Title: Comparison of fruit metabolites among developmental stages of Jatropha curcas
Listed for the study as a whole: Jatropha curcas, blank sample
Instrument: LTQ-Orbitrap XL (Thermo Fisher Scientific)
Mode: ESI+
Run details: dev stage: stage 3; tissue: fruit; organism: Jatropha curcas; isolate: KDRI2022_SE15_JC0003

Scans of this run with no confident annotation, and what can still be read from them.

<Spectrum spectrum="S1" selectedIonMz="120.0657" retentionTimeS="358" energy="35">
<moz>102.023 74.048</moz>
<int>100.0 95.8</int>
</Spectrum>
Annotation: Tentative composition C4H10NO3+. Some main peaks are unassigned, so the spectrum may be mixed.

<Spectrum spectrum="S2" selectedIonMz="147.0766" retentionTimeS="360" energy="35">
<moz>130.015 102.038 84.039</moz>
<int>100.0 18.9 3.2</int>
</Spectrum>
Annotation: Tentative composition C5H11N2O3+. This scan alone may not settle the call. Some main peaks are unassigned, so the spectrum may be mixed.

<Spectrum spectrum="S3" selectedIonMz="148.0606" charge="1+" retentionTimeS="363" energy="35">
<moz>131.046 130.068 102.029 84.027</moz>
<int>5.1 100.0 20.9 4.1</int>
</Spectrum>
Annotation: Composition C5H10NO4+; not identified further. This scan alone may not settle the call. Some main peaks are unassigned, so the spectrum may be mixed.

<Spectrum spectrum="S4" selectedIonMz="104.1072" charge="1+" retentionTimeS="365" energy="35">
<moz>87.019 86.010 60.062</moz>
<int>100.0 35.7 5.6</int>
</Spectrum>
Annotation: Tentative composition C5H14NO+. This scan alone may not settle the call. Some main peaks are unassigned, so the spectrum may be mixed.

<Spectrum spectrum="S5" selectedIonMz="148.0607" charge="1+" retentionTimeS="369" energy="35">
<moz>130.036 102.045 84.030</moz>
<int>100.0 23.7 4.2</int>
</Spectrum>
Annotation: Tentative composition C5H10NO4+. This scan alone may not settle the call. Some main peaks are unassigned, so the spectrum may be mixed.

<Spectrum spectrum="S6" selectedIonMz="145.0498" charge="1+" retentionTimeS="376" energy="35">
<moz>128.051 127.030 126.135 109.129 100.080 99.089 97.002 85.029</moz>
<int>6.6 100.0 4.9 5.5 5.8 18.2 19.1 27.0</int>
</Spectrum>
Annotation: Tentative composition C6H9O4+. This scan alone may not settle the call. Some main peaks are unassigned, so the spectrum may be mixed.

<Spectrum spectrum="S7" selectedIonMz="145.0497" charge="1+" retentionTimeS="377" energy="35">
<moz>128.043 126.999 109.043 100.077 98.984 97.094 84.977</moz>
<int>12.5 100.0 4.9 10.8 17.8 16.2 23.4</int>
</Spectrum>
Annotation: Tentative composition C6H9O4+. This scan alone may not settle the call. Some main peaks are unassigned, so the spectrum may be mixed.

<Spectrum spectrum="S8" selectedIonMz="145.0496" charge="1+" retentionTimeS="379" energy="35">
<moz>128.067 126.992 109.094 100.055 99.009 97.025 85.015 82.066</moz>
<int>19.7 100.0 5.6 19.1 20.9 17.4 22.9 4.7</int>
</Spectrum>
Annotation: Tentative composition C6H9O4+. This scan alone may not settle the call. Some main peaks are unassigned, so the spectrum may be mixed.

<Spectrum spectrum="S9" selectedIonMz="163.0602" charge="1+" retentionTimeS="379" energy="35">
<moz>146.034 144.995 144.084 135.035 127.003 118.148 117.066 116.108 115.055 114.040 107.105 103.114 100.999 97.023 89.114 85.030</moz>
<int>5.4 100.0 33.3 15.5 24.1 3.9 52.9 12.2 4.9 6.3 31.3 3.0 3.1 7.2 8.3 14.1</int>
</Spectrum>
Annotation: Tentative composition C6H11O5+. This ion alone may not settle the call. Some main peaks are unassigned, so the spectrum may be mixed.

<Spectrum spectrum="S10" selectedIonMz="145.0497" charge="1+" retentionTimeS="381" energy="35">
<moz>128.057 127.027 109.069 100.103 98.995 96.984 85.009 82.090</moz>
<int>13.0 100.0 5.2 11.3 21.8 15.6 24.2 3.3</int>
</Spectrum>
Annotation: Tentative composition C6H9O4+. This scan alone may not settle the call. Some main peaks are unassigned, so the spectrum may be mixed.

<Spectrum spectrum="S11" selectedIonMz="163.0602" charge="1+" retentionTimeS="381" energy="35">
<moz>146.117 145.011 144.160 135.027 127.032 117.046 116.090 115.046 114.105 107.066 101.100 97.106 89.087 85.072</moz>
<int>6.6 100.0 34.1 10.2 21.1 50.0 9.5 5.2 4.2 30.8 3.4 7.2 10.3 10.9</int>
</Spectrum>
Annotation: Tentative composition C6H11O5+. This ion alone may not settle the call. Some main peaks are unassigned, so the spectrum may be mixed.

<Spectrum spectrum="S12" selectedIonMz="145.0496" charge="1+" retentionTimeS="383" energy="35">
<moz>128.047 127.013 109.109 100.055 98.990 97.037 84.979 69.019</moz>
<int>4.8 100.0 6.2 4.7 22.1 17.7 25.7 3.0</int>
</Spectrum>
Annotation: Tentative composition C6H9O4+. This scan alone may not settle the call. Some main peaks are unassigned, so the spectrum may be mixed.

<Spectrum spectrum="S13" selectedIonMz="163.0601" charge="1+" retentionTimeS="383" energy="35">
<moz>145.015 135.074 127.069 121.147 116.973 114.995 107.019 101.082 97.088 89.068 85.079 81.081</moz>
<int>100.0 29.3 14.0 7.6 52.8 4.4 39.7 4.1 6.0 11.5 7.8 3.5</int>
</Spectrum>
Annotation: Tentative composition C6H11O5+. This ion alone may not settle the call. Some main peaks are unassigned, so the spectrum may be mixed.

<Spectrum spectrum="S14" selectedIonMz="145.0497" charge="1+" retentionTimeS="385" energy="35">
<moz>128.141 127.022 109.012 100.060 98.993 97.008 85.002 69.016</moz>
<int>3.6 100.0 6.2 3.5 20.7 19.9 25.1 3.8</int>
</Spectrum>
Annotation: Tentative composition C6H9O4+. This scan alone may not settle the call. Some main peaks are unassigned, so the spectrum may be mixed.

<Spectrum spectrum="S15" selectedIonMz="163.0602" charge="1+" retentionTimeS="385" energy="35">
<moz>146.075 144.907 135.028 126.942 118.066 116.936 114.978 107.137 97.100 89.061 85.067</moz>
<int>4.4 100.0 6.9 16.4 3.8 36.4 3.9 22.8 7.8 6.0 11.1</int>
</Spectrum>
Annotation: Tentative composition C6H11O5+. This ion alone may not settle the call. Some main peaks are unassigned, so the spectrum may be mixed.

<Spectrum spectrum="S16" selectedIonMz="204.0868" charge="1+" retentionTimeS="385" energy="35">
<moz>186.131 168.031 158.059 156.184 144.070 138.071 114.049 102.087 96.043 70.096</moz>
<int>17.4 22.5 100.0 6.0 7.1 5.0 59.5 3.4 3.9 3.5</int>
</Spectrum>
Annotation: Tentative composition C8H14NO5+. This ion alone may not settle the call. Some main peaks are unassigned, so the spectrum may be mixed.

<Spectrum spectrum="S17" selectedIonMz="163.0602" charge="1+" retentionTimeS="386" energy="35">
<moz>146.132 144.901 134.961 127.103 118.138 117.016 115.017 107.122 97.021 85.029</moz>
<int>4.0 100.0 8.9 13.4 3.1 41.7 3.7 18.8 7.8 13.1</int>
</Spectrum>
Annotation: Tentative composition C6H11O5+. This scan alone may not settle the call. Some main peaks are unassigned, so the spectrum may be mixed.

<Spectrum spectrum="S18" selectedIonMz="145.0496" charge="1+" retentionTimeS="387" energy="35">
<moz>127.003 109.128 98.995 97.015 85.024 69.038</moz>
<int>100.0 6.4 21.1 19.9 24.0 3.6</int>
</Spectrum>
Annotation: Tentative composition C6H9O4+. This scan alone may not settle the call. Some main peaks are unassigned, so the spectrum may be mixed.

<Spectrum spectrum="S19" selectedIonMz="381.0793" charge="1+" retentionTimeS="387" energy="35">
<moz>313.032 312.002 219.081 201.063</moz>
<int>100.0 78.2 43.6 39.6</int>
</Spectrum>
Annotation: Reads as inorganic or metal-containing ion. This scan alone may not settle the call. Confidence 0.78.

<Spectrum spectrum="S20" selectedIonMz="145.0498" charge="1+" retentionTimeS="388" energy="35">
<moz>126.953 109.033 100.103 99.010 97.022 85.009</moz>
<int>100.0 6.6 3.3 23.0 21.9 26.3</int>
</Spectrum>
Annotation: Tentative composition C6H9O4+. This scan alone may not settle the call. Some main peaks are unassigned, so the spectrum may be mixed.

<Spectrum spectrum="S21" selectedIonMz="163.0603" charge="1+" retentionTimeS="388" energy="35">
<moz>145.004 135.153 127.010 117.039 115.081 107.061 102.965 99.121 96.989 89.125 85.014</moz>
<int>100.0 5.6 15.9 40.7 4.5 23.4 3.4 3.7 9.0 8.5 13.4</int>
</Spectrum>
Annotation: Tentative composition C6H11O5+. This scan alone may not settle the call. Some main peaks are unassigned, so the spectrum may be mixed.

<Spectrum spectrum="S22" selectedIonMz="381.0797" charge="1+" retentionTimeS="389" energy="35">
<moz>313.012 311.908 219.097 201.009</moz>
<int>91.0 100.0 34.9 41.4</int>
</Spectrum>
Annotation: Reads as inorganic or metal-containing ion. This scan alone may not settle the call. Confidence 0.78.

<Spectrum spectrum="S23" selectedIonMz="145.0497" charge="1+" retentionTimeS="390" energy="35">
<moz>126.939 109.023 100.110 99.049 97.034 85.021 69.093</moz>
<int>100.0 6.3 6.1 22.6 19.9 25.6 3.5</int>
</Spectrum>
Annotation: Tentative composition C6H9O4+. This scan alone may not settle the call. Some main peaks are unassigned, so the spectrum may be mixed.

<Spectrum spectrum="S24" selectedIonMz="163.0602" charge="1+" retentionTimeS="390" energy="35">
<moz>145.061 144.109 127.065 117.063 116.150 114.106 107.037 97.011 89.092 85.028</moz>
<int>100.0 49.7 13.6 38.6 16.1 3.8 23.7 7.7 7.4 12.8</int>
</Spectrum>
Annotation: Tentative composition C6H11O5+. This scan alone may not settle the call. Some main peaks are unassigned, so the spectrum may be mixed.

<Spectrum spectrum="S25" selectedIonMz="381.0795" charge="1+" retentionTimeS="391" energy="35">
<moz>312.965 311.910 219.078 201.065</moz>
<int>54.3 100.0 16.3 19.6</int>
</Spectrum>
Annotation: Reads as inorganic or metal-containing ion. Confidence 0.80.
